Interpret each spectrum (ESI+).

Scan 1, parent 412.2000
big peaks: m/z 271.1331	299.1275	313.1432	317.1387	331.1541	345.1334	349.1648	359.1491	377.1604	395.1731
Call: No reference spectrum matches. No confident formula. Precursor loses NH3 to 395.1731. Eluted at 5.7 min.

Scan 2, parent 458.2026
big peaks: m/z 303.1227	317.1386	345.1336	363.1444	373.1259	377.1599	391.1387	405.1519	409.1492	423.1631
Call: Ion C21H32NO10+, likely [M+NH4]+ of C21H28O10; structure open. Eluted at 5.7 min.
Peaks: 317.1386 C18H21O5+ (C3H11NO5 lost); 345.1336 C19H21O6+ (C2H11NO4 lost); 363.1444 C19H23O7+ (C2H9NO3 lost); 377.1599 C20H25O7+ (CH7NO3 lost); 391.1387 C20H23O8+ (CH9NO2 lost); 409.1492 C20H25O9+ (CH7NO lost)

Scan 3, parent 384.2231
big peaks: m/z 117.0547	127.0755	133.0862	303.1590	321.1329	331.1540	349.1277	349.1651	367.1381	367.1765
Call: Ion formula C16H34NO9+; adduct and structure open. This scan alone may not settle the call. Some main peaks are unassigned, so the spectrum may be mixed. Eluted at 5.6 min.

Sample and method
Source given for the study: environmental samples
MS platform: Q Exactive
Setting: coral reef, Moorea
Extract: solid-phase extraction (PPL)
Material: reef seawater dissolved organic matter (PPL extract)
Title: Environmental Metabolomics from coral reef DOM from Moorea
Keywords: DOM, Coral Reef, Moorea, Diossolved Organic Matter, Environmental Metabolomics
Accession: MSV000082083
